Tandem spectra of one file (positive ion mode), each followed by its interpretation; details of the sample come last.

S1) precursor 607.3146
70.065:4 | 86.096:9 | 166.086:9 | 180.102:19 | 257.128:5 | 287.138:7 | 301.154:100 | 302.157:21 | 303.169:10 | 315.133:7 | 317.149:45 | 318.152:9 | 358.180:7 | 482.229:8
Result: Likely formula C33H42N4O7 ([M+H]+, ion C33H43N4O7+). Likely class: Tetrapyrroles and derivatives. Retention time: 3.5 min.
Peak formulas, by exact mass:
  482.229 = C26H32N3O6+
  358.180 = C24H24NO2+
  317.149 = C17H21N2O4+
  315.133 = C17H19N2O4+
  303.169 = C17H23N2O3+
  301.154 = C17H21N2O3+
  287.138 = C16H19N2O3+
  257.128 = C15H17N2O2+
  180.102 = C10H14NO2+
  166.086 = C9H12NO2+
  86.096 = C5H12N+
  70.065 = C4H8N+

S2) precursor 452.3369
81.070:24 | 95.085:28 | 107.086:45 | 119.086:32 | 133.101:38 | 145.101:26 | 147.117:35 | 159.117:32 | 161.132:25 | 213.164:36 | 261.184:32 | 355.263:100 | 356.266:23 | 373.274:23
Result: Tentative composition C26H46NO5+. Retention time: 3.7 min.
Peak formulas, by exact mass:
  373.274 = C24H37O3+ (loss of C2H9NO2)
  355.263 = C24H35O2+ (loss of C2H11NO3)
  261.184 = C17H25O2+
  213.164 = C16H21+
  161.132 = C12H17+
  159.117 = C12H15+
  147.117 = C11H15+
  145.101 = C11H13+
  133.101 = C10H13+
  119.086 = C9H11+
  107.086 = C8H11+
  95.085 = C7H11+
  81.070 = C6H9+

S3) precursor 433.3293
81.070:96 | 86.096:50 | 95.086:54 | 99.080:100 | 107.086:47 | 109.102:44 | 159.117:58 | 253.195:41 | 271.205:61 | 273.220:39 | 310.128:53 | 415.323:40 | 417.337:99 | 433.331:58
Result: Small ions: 159.117 C12H15+, 107.086 C8H11+, 95.086 C7H11+, 86.096 C5H12N+, 81.070 C6H9+. Commonly read as 86.096 (leucine or isoleucine immonium), though other structures fit. Retention time: 3.5 min.

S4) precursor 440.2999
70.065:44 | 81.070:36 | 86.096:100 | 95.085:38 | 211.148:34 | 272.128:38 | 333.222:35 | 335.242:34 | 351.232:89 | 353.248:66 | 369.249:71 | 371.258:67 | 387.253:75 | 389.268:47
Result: Tentative composition C24H42NO6+. Retention time: 3.5 min.
Peak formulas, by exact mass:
  387.253 = C24H35O4+ (loss of 2 H2O + NH3)
  369.249 = C20H35NO5+•
  351.232 = C24H31O2+ (loss of H11NO4)
  335.242 = C17H35O6+
  211.148 = C16H19+
  95.085 = C7H11+
  81.070 = C6H9+

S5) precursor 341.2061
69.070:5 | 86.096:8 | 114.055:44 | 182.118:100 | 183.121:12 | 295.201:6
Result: Likely formula C17H28N2O5 ([M+H]+, ion C17H29N2O5+). Likely class: Carboxylic acids and derivatives. A better scan would help confirm this. Retention time: 3.5 min.
Peak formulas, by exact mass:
  295.201 = C16H27N2O3+ (loss of CH2O2)
  182.118 = C10H16NO2+
  114.055 = C5H8NO2+
  86.096 = C5H12N+
  69.070 = C5H9+

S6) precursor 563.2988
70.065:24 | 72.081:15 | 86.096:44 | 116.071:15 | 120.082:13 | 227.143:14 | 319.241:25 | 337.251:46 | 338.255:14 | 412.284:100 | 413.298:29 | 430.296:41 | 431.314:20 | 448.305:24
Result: Tentatively CC(CCC(=O)NCC(=O)O)C1CCC2C3C(O)CC4CC(OS(=O)(=O)O)CCC4(C)C3CC(O)C12C or a related isomer (C26H43NO9S, [M+NH4]+). Retention time: 3.5 min.
Peak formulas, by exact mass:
  431.314 = C22H43N2O6+
  430.296 = C23H44NO4S+
  412.284 = C23H40O6+•
  227.143 = C16H19O+
  116.071 = C5H10NO2+
  86.096 = C5H12N+
  72.081 = C4H10N+
  70.065 = C4H8N+
Possible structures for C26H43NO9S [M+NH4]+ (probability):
  27% CC(CCC(=O)NCC(=O)O)C1CCC2C3C(O)CC4CC(OS(=O)(=O)O)CCC4(C)C3CC(O)C12C
  8% CC(CCC(=O)NCC(=O)O)C1CCC2C3C(OS(=O)(=O)O)CC4CC(O)CCC4(C)C3CC(O)C12C
  65% something else

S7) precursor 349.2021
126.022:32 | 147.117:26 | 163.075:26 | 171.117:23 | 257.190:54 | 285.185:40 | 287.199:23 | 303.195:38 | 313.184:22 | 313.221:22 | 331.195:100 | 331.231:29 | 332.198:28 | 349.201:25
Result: Likely formula C20H28O5 ([M+H]+, ion C20H29O5+). Retention time: 3.7 min.
Peak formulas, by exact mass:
  349.201 = precursor
  303.195 = C19H27O3+ (loss of CH2O2)
  287.199 = C19H27O2+ (loss of CH2O3)
  285.185 = C19H25O2+ (loss of CH2O2 + H2O)
  257.190 = C18H25O+ (loss of C2H4O4)
  171.117 = C13H15+
  163.075 = C10H11O2+
  147.117 = C11H15+

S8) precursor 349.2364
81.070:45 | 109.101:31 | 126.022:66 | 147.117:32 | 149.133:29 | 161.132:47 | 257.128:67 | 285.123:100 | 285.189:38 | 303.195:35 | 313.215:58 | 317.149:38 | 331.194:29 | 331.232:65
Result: Likely formula C21H32O4 ([M+H]+, ion C21H33O4+). Retention time: 3.6 min.
Peak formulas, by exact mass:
  313.215 = C21H29O2+ (loss of 2 H2O)
  303.195 = C19H27O3+ (loss of C2H6O)
  161.132 = C12H17+
  149.133 = C11H17+
  147.117 = C11H15+
  109.101 = C8H13+
  81.070 = C6H9+
Possible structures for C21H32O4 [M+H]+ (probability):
  39% Alfadolone, CC12CC(=O)C3C(CCC4CC(O)CCC43C)C1CCC2C(=O)CO
  10% CC(=O)C1(O)CCC2C3CCC4CC(O)CCC4(C)C3C(=O)CC21C
  51% something else

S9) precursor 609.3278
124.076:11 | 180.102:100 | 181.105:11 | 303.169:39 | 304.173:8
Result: Tentative composition C33H45N4O7+. Retention time: 3.7 min.
Peak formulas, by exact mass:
  303.169 = C17H23N2O3+
  180.102 = C10H14NO2+
  124.076 = C7H10NO+

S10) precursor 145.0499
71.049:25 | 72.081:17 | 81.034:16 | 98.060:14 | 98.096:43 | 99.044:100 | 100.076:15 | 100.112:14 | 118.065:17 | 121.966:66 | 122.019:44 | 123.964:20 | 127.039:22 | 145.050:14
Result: The ion is C6H9O4+. Much of the strong signal is not assigned to this ion. Retention time: 3.5 min.

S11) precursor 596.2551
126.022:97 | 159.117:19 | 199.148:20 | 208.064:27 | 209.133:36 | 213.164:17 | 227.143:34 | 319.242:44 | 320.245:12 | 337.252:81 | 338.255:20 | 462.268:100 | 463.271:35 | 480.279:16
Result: Tentatively 3-Sulfocholyltaurine, CC(CCC(=O)NCCS(=O)(=O)O)C1CCC2C3C(O)CC4CC(OS(=O)(=O)O)CCC4(C)C3CC(O)C12C or a related isomer (C26H45NO10S2, [M+H]+). Retention time: 3.7 min.
Peak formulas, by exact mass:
  337.252 = C24H33O+
  319.242 = C24H31+
  227.143 = C16H19O+
  213.164 = C16H21+
  209.133 = C16H17+
  208.064 = C7H14NO4S+
  199.148 = C15H19+
  159.117 = C12H15+
  126.022 = C2H8NO3S+
Possible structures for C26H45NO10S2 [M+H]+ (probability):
  40% 3-Sulfocholyltaurine, CC(CCC(=O)NCCS(=O)(=O)O)C1CCC2C3C(O)CC4CC(OS(=O)(=O)O)CCC4(C)C3CC(O)C12C
  13% CC(CCC(=O)NCCS(=O)(=O)O)C1CCC2C3C(OS(=O)(=O)O)CC4CC(O)CCC4(C)C3CC(O)C12C
  6% CC(CCC(=O)NCCS(=O)(=O)O)C1CCC2C3C(OS(=O)(=O)O)C(O)C4CC(O)CCC4(C)C3CCC12C
  41% something else

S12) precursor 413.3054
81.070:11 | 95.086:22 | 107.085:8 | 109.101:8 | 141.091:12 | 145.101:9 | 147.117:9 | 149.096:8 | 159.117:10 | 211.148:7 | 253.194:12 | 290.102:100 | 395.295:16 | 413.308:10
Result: The ion is C27H41O3+. Much of the strong signal is not assigned to this ion. Retention time: 3.6 min.

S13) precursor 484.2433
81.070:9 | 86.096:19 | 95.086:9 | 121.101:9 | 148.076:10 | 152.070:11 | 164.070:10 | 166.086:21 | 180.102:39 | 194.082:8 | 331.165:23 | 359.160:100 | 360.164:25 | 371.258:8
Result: Likely formula C26H33N3O6 ([M+H]+, ion C26H34N3O6+). Retention time: 3.7 min.
Peak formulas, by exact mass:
  359.160 = C19H23N2O5+
  331.165 = C18H23N2O4+
  194.082 = C10H12NO3+
  180.102 = C10H14NO2+
  166.086 = C9H12NO2+
  164.070 = C9H10NO2+
  152.070 = C8H10NO2+
  148.076 = C9H10NO+
  121.101 = C9H13+
  95.086 = C7H11+
  86.096 = C5H12N+
  81.070 = C6H9+

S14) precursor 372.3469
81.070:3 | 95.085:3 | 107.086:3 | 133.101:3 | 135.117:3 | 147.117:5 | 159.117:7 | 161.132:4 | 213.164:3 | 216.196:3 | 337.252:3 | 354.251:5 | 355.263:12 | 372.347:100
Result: Tentative composition C22H46NO3+. Retention time: 3.7 min.
Peak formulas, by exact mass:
  372.347 = precursor
  216.196 = C12H26NO2+
  161.132 = C12H17+
  159.117 = C12H15+
  147.117 = C11H15+
  135.117 = C10H15+
  133.101 = C10H13+
  107.086 = C8H11+
  95.085 = C7H11+
  81.070 = C6H9+

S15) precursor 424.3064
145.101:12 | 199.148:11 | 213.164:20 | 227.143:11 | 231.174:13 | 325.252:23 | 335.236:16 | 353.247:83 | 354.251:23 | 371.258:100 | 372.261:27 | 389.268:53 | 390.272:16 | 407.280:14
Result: [M+NH4]+ of C24H38O5; probably 3-alpha-7-beta-12-keto, CC(CCC(=O)O)C1CCC2C3C(O)CC4CC(O)CCC4(C)C3CC(=O)C12C or a near isomer. Retention time: 3.7 min.
Peak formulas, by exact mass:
  407.280 = C24H39O5+ (loss of NH3)
  389.268 = C24H37O4+ (loss of H2O + NH3)
  371.258 = C24H35O3+ (loss of 2 H2O + NH3)
  353.247 = C24H33O2+ (loss of H9NO3)
  335.236 = C24H31O+ (loss of H11NO4)
  325.252 = C23H33O+ (loss of CH9NO4)
  231.174 = C16H23O+
  227.143 = C16H19O+
  213.164 = C16H21+
  199.148 = C15H19+
  145.101 = C11H13+
Possible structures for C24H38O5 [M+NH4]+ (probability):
  47% 3-alpha-7-beta-12-keto, CC(CCC(=O)O)C1CCC2C3C(O)CC4CC(O)CCC4(C)C3CC(=O)C12C
  5% CC(CCC(=O)O)C1CCC2C3C(=O)C(O)C4CC(O)CCC4(C)C3CCC12C
  4% 3alpha,12beta-Dihydroxy-11-oxo-5beta-cholan-24-oic Acid, CC(CCC(=O)O)C1CCC2C3CCC4CC(O)CCC4(C)C3C(=O)C(O)C12C
  3% CC(CCC(=O)O)C1CCC2C3OC(=O)CC4CC(O)CCC4(C)C3CCC12C
  3% CC(CCC(=O)O)C1CC(=O)C2C3CCC4CC(O)CCC4(C)C3CC(O)C12C
  38% something else

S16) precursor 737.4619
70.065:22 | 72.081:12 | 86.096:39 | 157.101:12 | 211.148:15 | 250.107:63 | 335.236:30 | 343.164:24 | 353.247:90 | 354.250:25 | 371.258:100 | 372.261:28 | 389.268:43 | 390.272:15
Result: Small ions: 157.101 C12H13+, 86.096 C5H12N+, 72.081 C4H10N+, 70.065 C4H8N+. Commonly read as 86.096 (leucine or isoleucine immonium), 70.065 (proline immonium), though other structures fit. Retention time: 3.5 min.

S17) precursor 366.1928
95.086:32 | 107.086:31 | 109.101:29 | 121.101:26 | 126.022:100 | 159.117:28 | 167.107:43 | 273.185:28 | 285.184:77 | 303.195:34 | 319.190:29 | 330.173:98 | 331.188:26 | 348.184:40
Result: Likely formula C16H31NO6S ([M+H]+, ion C16H32NO6S+). A better scan would help confirm this. Retention time: 3.6 min.
Peak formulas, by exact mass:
  348.184 = C16H30NO5S+ (loss of H2O)
  330.173 = C16H28NO4S+ (loss of 2 H2O)
  167.107 = C10H15O2+
  159.117 = C12H15+
  126.022 = C2H8NO3S+
  121.101 = C9H13+
  109.101 = C8H13+
  107.086 = C8H11+
  95.086 = C7H11+
Possible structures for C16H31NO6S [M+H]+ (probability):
  14% O=C(O)CCCCCCCCCCCCC(=O)NCCS(=O)(=O)O (in silico)
  86% something else

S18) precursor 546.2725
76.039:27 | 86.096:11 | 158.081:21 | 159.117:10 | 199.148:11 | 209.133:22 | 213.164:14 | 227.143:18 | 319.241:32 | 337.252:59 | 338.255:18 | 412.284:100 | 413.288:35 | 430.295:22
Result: Tentatively CC(CCC(=O)NCC(=O)O)C1CCC2C3C(O)CC4CC(OS(=O)(=O)O)CCC4(C)C3CC(O)C12C or a related isomer (C26H43NO9S, [M+H]+). Retention time: 3.5 min.
Peak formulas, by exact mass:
  412.284 = C23H40O6+•
  337.252 = C24H33O+
  319.241 = C24H31+
  227.143 = C16H19O+
  213.164 = C16H21+
  209.133 = C16H17+
  199.148 = C15H19+
  159.117 = C12H15+
  158.081 = C7H12NO3+
  86.096 = C5H12N+
  76.039 = C2H6NO2+
Possible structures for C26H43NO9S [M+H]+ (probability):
  20% CC(CCC(=O)NCC(=O)O)C1CCC2C3C(O)CC4CC(OS(=O)(=O)O)CCC4(C)C3CC(O)C12C
  6% CC(CCC(=O)NCC(=O)O)C1CCC2C3C(OS(=O)(=O)O)CC4CC(O)CCC4(C)C3CC(O)C12C
  74% something else

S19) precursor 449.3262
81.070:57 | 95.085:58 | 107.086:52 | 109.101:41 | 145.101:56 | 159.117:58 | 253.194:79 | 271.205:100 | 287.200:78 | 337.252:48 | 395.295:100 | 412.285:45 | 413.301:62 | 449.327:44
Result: Mass differences fit 3 H2O to 395.295. Small ions: 159.117 C12H15+, 145.101 C11H13+, 109.101 C8H13+, 107.086 C8H11+, 95.085 C7H11+, 81.070 C6H9+. Retention time: 3.5 min.

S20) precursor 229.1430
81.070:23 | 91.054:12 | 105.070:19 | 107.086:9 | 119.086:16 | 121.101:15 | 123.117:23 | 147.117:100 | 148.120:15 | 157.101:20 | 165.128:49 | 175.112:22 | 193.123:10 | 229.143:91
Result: Probably FA 12:2;O2, C12H20O4, as [M+H]+. Retention time: 3.6 min.
Peak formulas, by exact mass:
  229.143 = precursor
  193.123 = C12H17O2+ (loss of 2 H2O)
  175.112 = C12H15O+ (loss of 3 H2O)
  165.128 = C11H17O+ (loss of CH2O2 + H2O)
  157.101 = C12H13+ (loss of H8O4)
  147.117 = C11H15+ (loss of CH6O4)
  123.117 = C9H15+
  121.101 = C9H13+
  119.086 = C9H11+
  107.086 = C8H11+
  105.070 = C8H9+
  91.054 = C7H7+
  81.070 = C6H9+

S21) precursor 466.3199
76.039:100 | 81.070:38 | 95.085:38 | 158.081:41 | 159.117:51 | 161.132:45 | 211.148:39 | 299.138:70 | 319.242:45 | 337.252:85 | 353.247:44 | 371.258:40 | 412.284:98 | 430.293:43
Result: Tentatively glycocholic acid, CC(CCC(=O)NCC(=O)O)C1CCC2C3C(O)CC4CC(O)CCC4(C)C3CC(O)C12C (C26H43NO6, [M+H]+). Retention time: 3.5 min.
Peak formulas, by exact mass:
  430.293 = C26H40NO4+ (loss of 2 H2O)
  412.284 = C26H38NO3+ (loss of 3 H2O)
  371.258 = C24H35O3+ (loss of C2H9NO3)
  353.247 = C24H33O2+
  337.252 = C24H33O+
  319.242 = C24H31+
  299.138 = C14H21NO6+•
  211.148 = C16H19+
  161.132 = C12H17+
  159.117 = C12H15+
  158.081 = C7H12NO3+
  95.085 = C7H11+
  81.070 = C6H9+
  76.039 = C2H6NO2+
Possible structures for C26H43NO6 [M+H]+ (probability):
  52% glycocholic acid, CC(CCC(=O)NCC(=O)O)C1CCC2C3C(O)CC4CC(O)CCC4(C)C3CC(O)C12C
  7% CC(CCC(=O)NCC(=O)O)C1CCC2C3(O)CCC4CC(O)CCC4(C)C3CC(O)C12C
  6% glycohyocholic acid, CC(CCC(=O)NCC(=O)O)C1CCC2C3C(O)C(O)C4CC(O)CCC4(C)C3CCC12C
  35% something else

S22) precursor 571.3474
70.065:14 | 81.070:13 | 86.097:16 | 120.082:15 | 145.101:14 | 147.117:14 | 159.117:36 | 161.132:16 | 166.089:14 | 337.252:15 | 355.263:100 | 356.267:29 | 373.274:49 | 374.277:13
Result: Small ions: 161.132 C12H17+, 159.117 C12H15+, 147.117 C11H15+, 145.101 C11H13+, 86.097 C5H12N+, 81.070 C6H9+, 70.065 C4H8N+. Commonly read as 86.097 (leucine or isoleucine immonium), though other structures fit. Retention time: 3.6 min.

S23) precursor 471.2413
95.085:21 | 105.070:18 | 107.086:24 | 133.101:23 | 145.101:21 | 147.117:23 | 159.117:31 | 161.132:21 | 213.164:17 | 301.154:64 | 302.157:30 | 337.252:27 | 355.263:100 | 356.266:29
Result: Tentative composition C24H39O7S+. Retention time: 3.7 min.
Peak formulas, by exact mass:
  213.164 = C16H21+
  161.132 = C12H17+
  159.117 = C12H15+
  147.117 = C11H15+
  145.101 = C11H13+
  133.101 = C10H13+
  107.086 = C8H11+
  105.070 = C8H9+
  95.085 = C7H11+

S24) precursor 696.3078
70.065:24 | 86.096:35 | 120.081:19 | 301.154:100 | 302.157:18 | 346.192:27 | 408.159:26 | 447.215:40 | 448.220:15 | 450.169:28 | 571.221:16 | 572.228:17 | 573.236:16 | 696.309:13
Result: Likely formula C35H45N5O8S ([M+H]+, ion C35H46N5O8S+). Retention time: 3.5 min.
Peak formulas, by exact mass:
  696.309 = precursor
  571.221 = C28H35N4O7S+
  450.169 = C21H28N3O6S+
  120.081 = C8H10N+
  86.096 = C5H12N+
  70.065 = C4H8N+

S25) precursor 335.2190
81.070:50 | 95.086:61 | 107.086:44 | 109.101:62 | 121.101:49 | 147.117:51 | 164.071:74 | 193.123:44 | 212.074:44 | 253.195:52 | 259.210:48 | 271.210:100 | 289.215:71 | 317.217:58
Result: Likely formula C20H30O4 ([M+H]+, ion C20H31O4+). Retention time: 3.6 min.
Peak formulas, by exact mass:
  289.215 = C19H29O2+ (loss of CH2O2)
  253.195 = C19H25+ (loss of CH6O4)
  193.123 = C12H17O2+
  147.117 = C11H15+
  121.101 = C9H13+
  109.101 = C8H13+
  107.086 = C8H11+
  95.086 = C7H11+
  81.070 = C6H9+

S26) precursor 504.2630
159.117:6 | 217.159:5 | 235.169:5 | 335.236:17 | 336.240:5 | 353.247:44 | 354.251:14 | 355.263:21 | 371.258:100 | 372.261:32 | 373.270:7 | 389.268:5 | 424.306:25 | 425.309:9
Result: Tentative composition C24H42NO8S+. Retention time: 3.7 min.

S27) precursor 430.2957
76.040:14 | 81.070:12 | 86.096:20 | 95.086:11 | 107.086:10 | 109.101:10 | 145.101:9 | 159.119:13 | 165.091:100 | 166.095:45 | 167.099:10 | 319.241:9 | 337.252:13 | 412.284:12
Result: Likely formula C26H43NO6 ([M+H-2H2O]+, ion C26H40NO4+). A better scan would help confirm this. Retention time: 3.6 min.
Peak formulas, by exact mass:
  412.284 = C26H38NO3+ (loss of H2O)
  337.252 = C24H33O+ (loss of C2H7NO3)
  319.241 = C24H31+
  165.091 = C10H13O2+
  145.101 = C11H13+
  109.101 = C8H13+
  107.086 = C8H11+
  95.086 = C7H11+
  86.096 = C5H12N+
  81.070 = C6H9+
  76.040 = C2H6NO2+

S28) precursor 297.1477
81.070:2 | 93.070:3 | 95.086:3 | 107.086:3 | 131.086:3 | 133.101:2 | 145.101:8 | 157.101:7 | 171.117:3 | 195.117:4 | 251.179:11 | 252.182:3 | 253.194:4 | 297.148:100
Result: Tentative composition C19H21O3+. Retention time: 3.5 min.
Peak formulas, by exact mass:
  297.148 = precursor
  195.117 = C15H15+
  171.117 = C13H15+
  157.101 = C12H13+
  145.101 = C11H13+
  133.101 = C10H13+
  131.086 = C10H11+
  107.086 = C8H11+
  95.086 = C7H11+
  93.070 = C7H9+
  81.070 = C6H9+

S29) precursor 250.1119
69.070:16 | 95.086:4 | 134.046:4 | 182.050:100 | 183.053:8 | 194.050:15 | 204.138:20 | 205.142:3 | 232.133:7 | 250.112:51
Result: Tentatively N-(3-methylbut-2-enyl)-2-methylsulfanyl-7H-purin-6-amine, CSc1nc(NCC=C(C)C)c2[nH]cnc2n1 (C11H15N5S, [M+H]+). Retention time: 3.7 min.
Peak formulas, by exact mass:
  250.112 = precursor
  204.138 = C11H16N4+•
  194.050 = C7H8N5S+ (loss of C4H8)
  182.050 = C6H8N5S+ (loss of C5H8)
  69.070 = C5H9+
Possible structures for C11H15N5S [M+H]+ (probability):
  68% N-(3-methylbut-2-enyl)-2-methylsulfanyl-7H-purin-6-amine, CSc1nc(NCC=C(C)C)c2[nH]cnc2n1
  32% something else

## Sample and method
Source: Mus musculus
Mass spectrometer: Q-Exactive
Preparation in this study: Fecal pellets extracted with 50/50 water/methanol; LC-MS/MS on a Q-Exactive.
This injection: dose: 6 weeks; cage: 8; time: collection 13; extract: 50/50 water/methanol; latitude and longitude as deposited: 32.84 N, 117.26 W; setting: On counter; treatment: room air control; genotype: LDLR knockout; material: feces; medium: high-fat diet
Project: Mouse Fecal Metabolites
